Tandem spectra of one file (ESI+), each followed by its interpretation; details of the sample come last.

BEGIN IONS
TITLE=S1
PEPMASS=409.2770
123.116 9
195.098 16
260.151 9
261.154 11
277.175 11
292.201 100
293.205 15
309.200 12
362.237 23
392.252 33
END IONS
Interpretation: Mass differences fit NH3 to 392.252. Low-mass fragments fit 123.116 C9H15+. Formula candidates: C21H37N4O4+ (54% of fragment height). RT 6.8 min.

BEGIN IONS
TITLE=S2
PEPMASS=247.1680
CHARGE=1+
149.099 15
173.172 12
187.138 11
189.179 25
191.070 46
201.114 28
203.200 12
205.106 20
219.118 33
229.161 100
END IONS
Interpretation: Composition C16H23O2+; not identified further. This scan alone may not settle the call. Some main peaks are unassigned, so the spectrum may be mixed. RT 6.3 min.

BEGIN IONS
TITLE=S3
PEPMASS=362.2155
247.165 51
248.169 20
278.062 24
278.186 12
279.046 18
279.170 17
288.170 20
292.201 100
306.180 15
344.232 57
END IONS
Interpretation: Ion formula probably C17H32NO7+. The call may need more than this one scan. RT 7.5 min.

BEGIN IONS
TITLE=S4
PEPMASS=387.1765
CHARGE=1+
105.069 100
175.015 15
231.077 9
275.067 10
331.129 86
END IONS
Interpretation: Likely formula C22H26O6 ([M+H]+, ion C22H27O6+). Some main peaks are unassigned, so the spectrum may be mixed. RT 7.8 min.

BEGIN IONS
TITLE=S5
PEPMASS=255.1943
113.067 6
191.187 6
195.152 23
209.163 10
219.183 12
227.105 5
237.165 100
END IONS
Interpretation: Composition C15H27O3+; not identified further. This scan alone may not settle the call. Some main peaks are unassigned, so the spectrum may be mixed. RT 7.1 min.

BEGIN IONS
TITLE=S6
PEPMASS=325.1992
95.085 40 C7H11+
109.101 53 C8H13+
123.080 45 C8H11O+
137.096 55 C9H13O+ loss of C9H16O4
151.148 42 C11H19+ loss of C7H10O5
261.221 48
265.178 38 C16H25O3+ loss of C2H4O2
289.215 100
293.172 39
325.195 49
END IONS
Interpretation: Ion formula probably C18H29O5+. The call may need more than this one scan. RT 6.8 min.

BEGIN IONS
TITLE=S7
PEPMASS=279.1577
137.096 4 C9H13O+ loss of C7H10O3
149.023 100 C8H5O3+ loss of C8H18O
261.220 5
279.158 7 C16H23O4+ precursor
END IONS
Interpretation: Likely formula C16H22O4 ([M+H]+, ion C16H23O4+). RT 7.8 min.
Candidates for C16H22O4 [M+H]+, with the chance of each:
Dibutyl phthalate, CCCCOC(=O)c1ccccc1C(=O)OCCCC 0.30
Diisobutyl phthalate, CC(C)COC(=O)c1ccccc1C(=O)OCC(C)C 0.07
MEHP, CCCCC(CC)COC(=O)c1ccccc1C(=O)O 0.05
not listed 0.58

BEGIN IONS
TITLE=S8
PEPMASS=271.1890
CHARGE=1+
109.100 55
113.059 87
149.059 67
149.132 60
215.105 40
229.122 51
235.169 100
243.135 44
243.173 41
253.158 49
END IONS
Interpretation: Ion formula probably C15H27O4+. Another ion of the same compound would help confirm this. RT 6.6 min.

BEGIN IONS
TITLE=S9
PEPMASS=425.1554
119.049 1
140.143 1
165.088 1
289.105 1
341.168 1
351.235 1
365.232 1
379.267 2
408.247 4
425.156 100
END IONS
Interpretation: Ion formula probably C22H26NaO7+. Another ion of the same compound would help confirm this. RT 7.1 min.

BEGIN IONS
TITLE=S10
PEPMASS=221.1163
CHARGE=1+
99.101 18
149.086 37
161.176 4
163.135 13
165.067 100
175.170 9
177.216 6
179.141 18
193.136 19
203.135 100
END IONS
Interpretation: Ion formula probably C13H17O3+. This scan alone may not settle the call. Some main peaks are unassigned, so the spectrum may be mixed. RT 7.1 min.

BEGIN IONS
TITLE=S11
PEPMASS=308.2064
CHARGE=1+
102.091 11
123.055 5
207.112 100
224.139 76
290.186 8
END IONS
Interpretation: Unknown. RT 7.0 min.

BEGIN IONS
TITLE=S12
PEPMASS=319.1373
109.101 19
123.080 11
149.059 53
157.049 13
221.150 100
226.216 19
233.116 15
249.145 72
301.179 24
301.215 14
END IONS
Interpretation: Ion formula probably C14H23O8+. This scan alone may not settle the call. RT 7.2 min.

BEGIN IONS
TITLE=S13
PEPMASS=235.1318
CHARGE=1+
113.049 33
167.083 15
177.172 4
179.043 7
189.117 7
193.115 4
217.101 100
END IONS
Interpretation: Composition C14H19O3+; not identified further. This scan alone may not settle the call. Some main peaks are unassigned, so the spectrum may be mixed. RT 6.3 min.

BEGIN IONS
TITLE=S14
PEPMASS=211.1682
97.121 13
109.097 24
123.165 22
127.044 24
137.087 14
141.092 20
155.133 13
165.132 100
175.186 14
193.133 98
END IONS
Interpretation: Composition C13H23O2+; not identified further. This scan alone may not settle the call. Some main peaks are unassigned, so the spectrum may be mixed. RT 6.8 min.

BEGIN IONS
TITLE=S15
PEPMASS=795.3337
131.070 14 C6H11O3+
133.085 100
165.090 17 C10H13O2+
177.111 42
233.189 38 C16H25O+
277.215 76 C18H29O2+
321.239 14 C18H34NaO3+
409.160 59 C22H26NaO6+
647.431 12
648.426 12
END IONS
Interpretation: Ion formula probably C44H52NaO12+. RT 7.6 min.

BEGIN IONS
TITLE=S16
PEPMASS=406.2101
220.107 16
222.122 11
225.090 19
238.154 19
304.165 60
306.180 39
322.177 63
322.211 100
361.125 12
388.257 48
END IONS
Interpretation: No confident match or formula. RT 7.6 min.

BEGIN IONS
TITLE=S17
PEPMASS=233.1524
135.080 6 C9H11O+ loss of C6H10O
149.059 15 C9H9O2+ loss of C6H12
159.080 2 C11H11O+ loss of C4H10O
177.090 3 C11H13O2+ loss of C4H8
187.111 7 C13H15O+ loss of C2H6O
191.106 3 C12H15O2+ loss of C3H6
205.121 13 C13H17O2+ loss of C2H4
215.106 7
215.142 7 C15H19O+ loss of H2O
233.152 100 C15H21O2+ precursor
END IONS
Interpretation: Likely formula C15H20O2 ([M+H]+, ion C15H21O2+). RT 7.6 min.

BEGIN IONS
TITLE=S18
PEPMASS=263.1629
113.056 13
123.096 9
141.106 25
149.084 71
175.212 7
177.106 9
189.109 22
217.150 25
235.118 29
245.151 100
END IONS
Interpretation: Composition C16H23O3+; not identified further. This scan alone may not settle the call. Some main peaks are unassigned, so the spectrum may be mixed. RT 7.4 min.

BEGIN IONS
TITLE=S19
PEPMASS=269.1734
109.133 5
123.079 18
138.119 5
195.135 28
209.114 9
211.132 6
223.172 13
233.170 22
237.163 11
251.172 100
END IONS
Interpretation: Composition C15H25O4+; not identified further. This scan alone may not settle the call. Some main peaks are unassigned, so the spectrum may be mixed. RT 6.2 min.

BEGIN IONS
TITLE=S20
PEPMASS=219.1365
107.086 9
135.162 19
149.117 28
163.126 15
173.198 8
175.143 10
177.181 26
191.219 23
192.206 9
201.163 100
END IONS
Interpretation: Composition C14H19O2+; not identified further. This scan alone may not settle the call. Some main peaks are unassigned, so the spectrum may be mixed. RT 7.5 min.

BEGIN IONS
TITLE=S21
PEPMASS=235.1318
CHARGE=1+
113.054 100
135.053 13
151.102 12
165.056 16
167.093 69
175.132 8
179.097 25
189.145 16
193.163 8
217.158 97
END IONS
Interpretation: Composition C14H19O3+; not identified further. This scan alone may not settle the call. Some main peaks are unassigned, so the spectrum may be mixed. RT 7.3 min.

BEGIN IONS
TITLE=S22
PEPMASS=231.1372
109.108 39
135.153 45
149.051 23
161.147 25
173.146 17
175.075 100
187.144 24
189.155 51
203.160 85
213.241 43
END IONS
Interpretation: Ion formula probably C15H19O2+. Some main peaks are unassigned, so the spectrum may be mixed. RT 7.4 min.

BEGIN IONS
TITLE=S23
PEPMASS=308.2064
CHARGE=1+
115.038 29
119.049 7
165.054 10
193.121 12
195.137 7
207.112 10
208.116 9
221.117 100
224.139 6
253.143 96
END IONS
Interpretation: Not annotated. RT 7.0 min.

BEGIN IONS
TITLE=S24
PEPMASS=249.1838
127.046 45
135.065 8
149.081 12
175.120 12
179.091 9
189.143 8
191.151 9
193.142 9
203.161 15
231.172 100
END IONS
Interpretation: Composition C16H25O2+; not identified further. This scan alone may not settle the call. RT 7.2 min.

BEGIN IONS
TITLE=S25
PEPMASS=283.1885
119.086 14 C9H11+ loss of C7H16O4
181.215 5
223.169 6 C14H23O2+ loss of C2H4O2
233.140 4
237.296 14
239.175 11
247.185 10
265.180 100 C16H25O3+ loss of H2O
266.172 4
END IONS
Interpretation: Ion formula probably C16H27O4+. RT 6.2 min.
Candidates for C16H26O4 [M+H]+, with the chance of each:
CC1CCC2C(C)C(C)OC3OC4(C)CCC1C32OO4 0.38
CCCC12CCC3C(C)CCC4CCOC(O1)C43OO2 0.04
Plymuthipyranone A, CCCCCCCC1CC(=O)C(=C(O)CCC)C(=O)O1 0.03
not listed 0.55

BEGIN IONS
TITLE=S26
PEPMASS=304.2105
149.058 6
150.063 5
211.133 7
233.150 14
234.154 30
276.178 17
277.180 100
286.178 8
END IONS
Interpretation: Ion formula probably C15H30NO5+. This scan alone may not settle the call. RT 6.3 min.

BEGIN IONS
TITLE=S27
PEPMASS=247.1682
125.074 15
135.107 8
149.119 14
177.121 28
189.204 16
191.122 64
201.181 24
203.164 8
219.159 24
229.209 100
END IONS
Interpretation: Composition C16H23O2+; not identified further. This scan alone may not settle the call. Some main peaks are unassigned, so the spectrum may be mixed. RT 7.3 min.

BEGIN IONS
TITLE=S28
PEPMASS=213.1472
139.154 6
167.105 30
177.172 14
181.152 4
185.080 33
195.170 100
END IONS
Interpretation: Composition C12H21O3+; not identified further. This scan alone may not settle the call. Some main peaks are unassigned, so the spectrum may be mixed. RT 6.7 min.

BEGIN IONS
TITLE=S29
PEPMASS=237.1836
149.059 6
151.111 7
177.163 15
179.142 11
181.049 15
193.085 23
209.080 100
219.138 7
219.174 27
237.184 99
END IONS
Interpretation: Likely formula C15H24O2 ([M+H]+, ion C15H25O2+). RT 7.6 min.

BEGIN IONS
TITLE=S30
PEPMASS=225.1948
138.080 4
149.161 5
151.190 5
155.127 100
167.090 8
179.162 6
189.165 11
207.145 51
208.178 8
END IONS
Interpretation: Ion formula probably C13H25N2O+. This scan alone may not settle the call. Some main peaks are unassigned, so the spectrum may be mixed. RT 6.5 min.

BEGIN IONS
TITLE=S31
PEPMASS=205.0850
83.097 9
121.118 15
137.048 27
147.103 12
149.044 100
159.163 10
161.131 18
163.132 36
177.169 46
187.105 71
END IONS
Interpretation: Ion formula probably C12H13O3+. This scan alone may not settle the call. Some main peaks are unassigned, so the spectrum may be mixed. RT 7.0 min.

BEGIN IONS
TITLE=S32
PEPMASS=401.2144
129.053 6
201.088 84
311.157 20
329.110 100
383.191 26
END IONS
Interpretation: Composition C20H33O8+; not identified further. This scan alone may not settle the call. Some main peaks are unassigned, so the spectrum may be mixed. RT 7.5 min.

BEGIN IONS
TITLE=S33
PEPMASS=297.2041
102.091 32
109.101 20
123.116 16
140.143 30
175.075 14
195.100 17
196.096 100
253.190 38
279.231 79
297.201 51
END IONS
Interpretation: Ion formula probably C17H29O4+. The call may need more than this one scan. Some main peaks are unassigned, so the spectrum may be mixed. RT 6.7 min.

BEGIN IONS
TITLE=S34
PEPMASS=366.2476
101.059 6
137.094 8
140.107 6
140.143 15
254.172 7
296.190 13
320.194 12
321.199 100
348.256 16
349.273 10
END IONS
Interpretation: Low-mass fragments fit 140.143 C9H18N+, 140.107 C8H14NO+, 101.059 C5H9O2+. RT 6.2 min.

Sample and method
Sample origin: Homo sapiens
Instrument: LTQ Orbitrap Velos
Material: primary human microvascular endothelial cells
Extract: MPLEx chloroform phase (lipids)
Method: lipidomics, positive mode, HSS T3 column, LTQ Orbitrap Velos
Time: 48 h
Treatment: mock infection
Data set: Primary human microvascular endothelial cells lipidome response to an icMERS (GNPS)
